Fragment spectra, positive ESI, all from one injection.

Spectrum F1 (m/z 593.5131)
95.0864; 7.98 = C7H11+
109.1020; 5.91 = C8H13+
111.1166; 2.77
119.0832; 3.31
123.1157; 5.72
133.1019; 2.61
135.1174; 5.58 = C10H15+
137.1327; 4.12 = C10H17+
147.1159; 3.61
161.1324; 6.31 = C12H17+
163.1482; 3.60
175.1468; 2.75
189.1624; 3.19
239.2365; 9.01 = C16H31O+
245.2288; 7.11
257.2445; 5.29
263.2383; 12.96 = C18H31O+
264.2389; 3.05
297.1108; 4.75
310.1180; 3.18
313.2728; 100.00 = C19H37O3+
314.2774; 22.39
337.2722; 59.81
338.2758; 16.75
533.2505; 6.60
534.2533; 2.71
575.5035; 14.50 = C37H67O4+ loss of H2O
576.5100; 4.00
What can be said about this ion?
Best ion formula, uncertain: C37H69O5+. Observed at 9.2 min.

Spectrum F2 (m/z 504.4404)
137.0556; 5.90
151.0740; 32.57
165.0552; 28.27 = C9H9O3+
165.0935; 8.17
167.0704; 100.00 = C9H11O3+
168.0732; 17.37
175.0770; 7.13
177.0909; 19.64 = C11H13O2+
179.0712; 19.54 = C10H11O3+
179.1069; 6.19 = C11H15O2+
181.0918; 9.25
189.0885; 12.32
193.0859; 56.69 = C11H13O3+
193.1202; 11.38
203.1088; 11.29
205.1225; 9.77 = C13H17O2+
207.1024; 44.04 = C12H15O3+
208.1051; 5.71
217.1235; 18.13 = C14H17O2+
221.1159; 21.15
235.1365; 7.70
245.1528; 6.00 = C16H21O2+
263.1649; 7.79 = C16H23O3+
413.3401; 9.49
431.3488; 51.27
432.3491; 11.85 = C27H46NO3+ loss of C5H12
465.3679; 22.75
466.3759; 7.08
Which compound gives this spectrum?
Best ion formula, uncertain: C32H58NO3+. Observed at 9.2 min.

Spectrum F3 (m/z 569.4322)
95.0860; 12.22 = C7H11+
105.0705; 11.90 = C8H9+
107.0859; 18.57 = C8H11+
109.1014; 100.00 = C8H13+
119.0852; 20.07 = C9H11+
121.1024; 16.98
123.1167; 29.35 = C9H15+
131.0833; 16.80
133.1020; 24.13 = C10H13+
143.0860; 14.29 = C11H11+
145.1015; 35.82 = C11H13+
146.1071; 10.60
147.1164; 15.12 = C11H15+
157.1018; 32.06 = C12H13+
159.0801; 10.02 = C11H11O+
159.1171; 18.40 = C12H15+
169.1018; 17.04 = C13H13+
171.1163; 12.57 = C13H15+
173.1322; 13.82 = C13H17+
183.1153; 23.47
185.1311; 15.23
195.1157; 16.98
197.1328; 27.61 = C15H17+
205.1606; 10.11
209.1311; 24.96
211.1486; 18.01 = C16H19+
221.1549; 33.74 = C14H21O2+
223.1500; 12.05
What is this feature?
Best ion formula, uncertain: C40H57O2+. This scan alone may not settle the call. Observed at 9.2 min.
Candidates for C40H56O2 [M+H]+, with the chance of each: 0.15 Lutein, CC(C=CC=C(C)C=CC1=C(C)CC(O)CC1(C)C)=CC=CC=C(C)C=CC=C(C)C=CC1C(C)=CC(O)CC1(C)C; 0.05 Zeaxanthin, CC(C=CC=C(C)C=CC1=C(C)CC(O)CC1(C)C)=CC=CC=C(C)C=CC=C(C)C=CC1=C(C)CC(O)CC1(C)C; 0.80 something else

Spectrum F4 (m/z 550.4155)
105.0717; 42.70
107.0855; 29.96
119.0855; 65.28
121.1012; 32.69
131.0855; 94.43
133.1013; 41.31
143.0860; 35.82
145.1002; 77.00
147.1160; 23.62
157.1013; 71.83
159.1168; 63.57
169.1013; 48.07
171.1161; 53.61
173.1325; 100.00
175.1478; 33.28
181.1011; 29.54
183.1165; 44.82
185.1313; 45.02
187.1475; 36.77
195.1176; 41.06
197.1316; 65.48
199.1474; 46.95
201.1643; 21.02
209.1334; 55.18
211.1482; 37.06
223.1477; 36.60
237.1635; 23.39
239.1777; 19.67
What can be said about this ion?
By mass alone: 173.1325 C13H17+, 169.1013 C13H13+, 159.1168 C12H15+, 157.1013 C12H13+, 143.0860 C11H11+, 133.1013 C10H13+, 131.0855 C10H11+, 121.1012 C9H13+, 119.0855 C9H11+, 107.0855 C8H11+. Observed at 9.3 min.

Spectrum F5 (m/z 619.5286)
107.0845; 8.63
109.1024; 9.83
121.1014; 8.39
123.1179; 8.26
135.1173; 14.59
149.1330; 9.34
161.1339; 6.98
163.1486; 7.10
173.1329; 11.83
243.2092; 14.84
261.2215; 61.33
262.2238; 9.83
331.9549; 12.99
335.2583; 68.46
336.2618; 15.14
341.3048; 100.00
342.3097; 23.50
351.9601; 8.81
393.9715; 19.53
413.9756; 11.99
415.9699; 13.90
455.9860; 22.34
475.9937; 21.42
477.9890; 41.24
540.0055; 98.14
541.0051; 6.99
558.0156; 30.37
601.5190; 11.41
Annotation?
Likely formula C39H70O5 ([M+H]+, ion C39H71O5+). Observed at 9.3 min.

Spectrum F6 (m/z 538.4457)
109.1020; 10.62 = C8H13+
139.0752; 9.23 = C8H11O2+
150.0694; 7.64
151.0731; 8.88
165.0906; 100.00 = C10H13O2+
166.0944; 11.35
177.0919; 14.75 = C11H13O2+
179.0707; 20.76 = C10H11O3+
189.0925; 7.74
189.1266; 11.04 = C13H17O+
191.1050; 10.69
193.0860; 91.02 = C11H13O3+
194.0947; 18.07 = C11H14O3+•
199.1125; 8.09 = C14H15O+
201.1283; 9.42 = C14H17O+
203.1087; 21.02
204.1108; 9.29
205.1218; 13.79 = C13H17O2+
217.1237; 7.74 = C14H17O2+
219.1370; 13.98
231.1376; 18.54 = C15H19O2+
245.1539; 6.69 = C16H21O2+
282.2786; 24.04 = C18H36NO+
283.2838; 7.32
402.3477; 8.05
427.3531; 34.52
428.3589; 20.04
461.3647; 12.65 = C29H49O4+ loss of C3H11NO
Annotation?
Best ion formula, uncertain: C32H60NO5+. Observed at 9.3 min.

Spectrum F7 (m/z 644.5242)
105.0700; 8.33 = C8H9+
109.1003; 8.15
121.1015; 9.18 = C9H13+
123.0801; 6.20 = C8H11O+
133.0974; 6.38
135.1197; 8.87
137.0590; 25.46 = C8H9O2+
137.1322; 6.02 = C10H17+
157.0988; 5.71
163.1501; 10.21
167.0695; 6.81 = C9H11O3+
175.1502; 6.69
181.0891; 6.87
193.0507; 10.46 = C10H9O4+
197.1033; 5.04
203.1799; 6.14 = C15H23+
211.0571; 10.94
213.0754; 72.90 = C10H13O5+
214.1669; 5.29
221.1912; 6.99 = C15H25O+
229.0650; 5.29
249.1861; 27.12 = C16H25O2+
250.1870; 5.35
277.1798; 100.00 = C17H25O3+
278.1792; 12.10
286.2436; 4.80
294.1336; 6.02 = C15H20NO5+
295.1917; 26.88 = C17H27O4+
What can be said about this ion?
Best ion formula, uncertain: C40H70NO5+. Observed at 9.3 min.

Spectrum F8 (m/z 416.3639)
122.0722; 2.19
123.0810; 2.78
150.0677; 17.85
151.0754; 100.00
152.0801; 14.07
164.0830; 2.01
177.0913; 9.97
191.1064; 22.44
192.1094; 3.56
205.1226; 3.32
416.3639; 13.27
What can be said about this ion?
Tentative formulas, best first: C24H51NO2P+ (70% of fragment height). Observed at 9.4 min.

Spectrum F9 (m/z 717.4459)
120.9671; 23.52
121.1025; 24.22
135.1113; 9.65
149.1345; 14.67
161.1348; 20.00
173.1377; 17.99
181.1171; 8.14
201.1639; 8.75 = C15H21+
243.2147; 10.85
245.2262; 13.96 = C18H29+
250.2533; 9.45
255.2125; 9.25
262.1451; 13.46
263.1178; 8.95
263.2435; 11.86
273.1975; 13.17
289.1935; 11.16
308.1743; 8.95
317.1866; 13.56
329.2470; 14.17
345.1808; 22.22 = C15H31NaO5P+
457.2196; 18.49
597.4886; 68.02 = C37H66NaO4+
598.4821; 18.99
599.4953; 9.95
619.4713; 100.00 = C39H64NaO4+ loss of H3PO4
620.4709; 37.60
717.4443; 24.32 = C39H67NaO8P+ (precursor)
Best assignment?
Probably PA 36:5, C39H67O8P, as [M+Na]+. Observed at 9.4 min.

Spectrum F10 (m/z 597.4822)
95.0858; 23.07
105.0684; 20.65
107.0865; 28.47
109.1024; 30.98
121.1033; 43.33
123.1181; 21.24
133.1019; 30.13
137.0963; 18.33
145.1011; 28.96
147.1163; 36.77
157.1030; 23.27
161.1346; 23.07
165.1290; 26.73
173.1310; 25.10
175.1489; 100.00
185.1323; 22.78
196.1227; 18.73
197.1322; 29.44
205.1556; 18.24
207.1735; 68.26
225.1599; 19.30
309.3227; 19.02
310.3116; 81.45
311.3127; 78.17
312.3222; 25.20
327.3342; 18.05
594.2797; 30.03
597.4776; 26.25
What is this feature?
By mass alone: 147.1163 C11H15+, 145.1011 C11H13+, 137.0963 C9H13O+, 133.1019 C10H13+, 95.0858 C7H11+. Observed at 9.5 min.

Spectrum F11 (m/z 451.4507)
95.0870; 45.26
97.0651; 22.63 = C6H9O+
97.1022; 38.09 = C7H13+
107.0858; 32.86 = C8H11+
109.1012; 22.89 = C8H13+
111.1169; 16.09 = C8H15+
121.1013; 100.00 = C9H13+
123.1164; 26.44 = C9H15+
125.0993; 20.09
135.1173; 75.34 = C10H15+
139.1099; 38.65
149.1331; 62.16 = C11H17+
153.1309; 28.22
163.1476; 37.65 = C12H19+
177.1626; 27.54
181.1605; 30.40
187.0768; 11.44
191.1799; 26.39 = C14H23+
195.1759; 19.01
205.1957; 32.10 = C15H25+
209.1923; 13.28
219.2102; 17.16 = C16H27+
223.2054; 15.83 = C15H27O+
233.2264; 10.55 = C17H29+
251.2377; 10.30 = C17H31O+
261.2655; 14.62
279.2713; 12.21
293.2834; 10.49 = C20H37O+
Annotation?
Best ion formula, uncertain: C30H59O2+. Observed at 9.5 min.
Candidates for C30H58O2 [M+H]+, with the chance of each: 0.10 Cetyl myristoleate, CCCCC=CCCCCCCCC(=O)OCCCCCCCCCCCCCCCC; 0.04 Lauryl oleate, CCCCCCCCC=CCCCCCCCC(=O)OCCCCCCCCCCCC; 0.86 something else

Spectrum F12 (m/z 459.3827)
95.0893; 2.82
133.0661; 3.52
149.0954; 6.88 = C10H13O+
150.0666; 3.58
163.1127; 4.55 = C11H15O+
165.0913; 100.00 = C10H13O2+
166.0937; 5.98
173.0986; 2.74
175.1103; 4.57
177.0909; 5.09 = C11H13O2+
179.0694; 17.76
185.1325; 3.40
189.0885; 4.34
189.1252; 5.02
191.1040; 9.25
193.0868; 34.25 = C11H13O3+
194.0926; 12.43
195.1024; 14.65 = C11H15O3+
202.0989; 4.07
203.1066; 26.66 = C13H15O2+
205.1227; 6.32 = C13H17O2+
211.0290; 2.75
217.1228; 6.03 = C14H17O2+
229.1262; 2.72
231.1373; 10.02 = C15H19O2+
245.1572; 4.29
381.3474; 3.50
427.3550; 4.99
What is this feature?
Likely formula C30H50O3 ([M+H]+, ion C30H51O3+). Likely class: Prenol lipids. Observed at 9.5 min.
Candidates for C30H50O3 [M+H]+, with the chance of each: 0.10 COc1c(C)c(C)c2c(c1C=O)CCC(C)(CCCC(C)CCCC(C)CCCC(C)C)O2; 0.06 Cc1c(C)c2c(c(C)c1OC=O)CCC(C)(CCCC(C)CCCC(C)CCCC(C)C)O2; 0.04 CC(=O)C(C)CCCC(C)CCCC(C)CCCC1(C)CCc2c(C)c(O)c(C)c(C)c2O1; 0.80 something else

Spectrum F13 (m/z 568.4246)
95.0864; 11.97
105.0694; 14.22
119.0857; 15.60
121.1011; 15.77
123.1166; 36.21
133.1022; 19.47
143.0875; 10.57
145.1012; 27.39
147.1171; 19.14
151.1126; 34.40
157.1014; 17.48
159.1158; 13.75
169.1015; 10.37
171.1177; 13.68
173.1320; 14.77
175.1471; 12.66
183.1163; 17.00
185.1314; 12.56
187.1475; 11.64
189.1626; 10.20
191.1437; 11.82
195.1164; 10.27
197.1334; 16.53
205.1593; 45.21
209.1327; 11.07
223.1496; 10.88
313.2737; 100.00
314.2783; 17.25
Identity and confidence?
By mass alone: 173.1320 C13H17+, 171.1177 C13H15+, 169.1015 C13H13+, 157.1014 C12H13+, 151.1126 C10H15O+, 147.1171 C11H15+, 145.1012 C11H13+, 123.1166 C9H15+, 121.1011 C9H13+, 119.0857 C9H11+, 105.0694 C8H9+, 95.0864 C7H11+. Observed at 9.5 min.

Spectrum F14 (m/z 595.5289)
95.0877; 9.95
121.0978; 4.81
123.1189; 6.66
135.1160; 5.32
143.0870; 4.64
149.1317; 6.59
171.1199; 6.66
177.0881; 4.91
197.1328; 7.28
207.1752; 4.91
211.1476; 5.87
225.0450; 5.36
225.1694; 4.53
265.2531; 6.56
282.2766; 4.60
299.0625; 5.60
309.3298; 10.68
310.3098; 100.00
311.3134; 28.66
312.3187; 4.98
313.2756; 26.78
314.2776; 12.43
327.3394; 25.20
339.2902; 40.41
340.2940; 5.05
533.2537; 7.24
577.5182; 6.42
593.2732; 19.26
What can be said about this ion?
The ion is C37H71O5+. Much of the strong signal is not assigned to this ion. Observed at 9.6 min.

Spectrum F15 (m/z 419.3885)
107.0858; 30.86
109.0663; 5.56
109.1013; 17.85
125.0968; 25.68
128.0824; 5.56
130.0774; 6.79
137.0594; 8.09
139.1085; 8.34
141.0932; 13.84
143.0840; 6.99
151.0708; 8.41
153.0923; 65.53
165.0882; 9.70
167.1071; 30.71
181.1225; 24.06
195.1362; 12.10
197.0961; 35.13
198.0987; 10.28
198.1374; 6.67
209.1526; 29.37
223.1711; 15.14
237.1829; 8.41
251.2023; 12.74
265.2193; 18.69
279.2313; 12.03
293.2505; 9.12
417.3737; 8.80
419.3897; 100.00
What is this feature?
By mass alone: 125.0968 C8H13O+, 109.1013 C8H13+, 107.0858 C8H11+. Observed at 9.6 min.

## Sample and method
Organism or sample type: Acer (maple)
Instrument: maXis
Extract: dichloromethane-methanol (2:1)
Material: maple leaves
Method: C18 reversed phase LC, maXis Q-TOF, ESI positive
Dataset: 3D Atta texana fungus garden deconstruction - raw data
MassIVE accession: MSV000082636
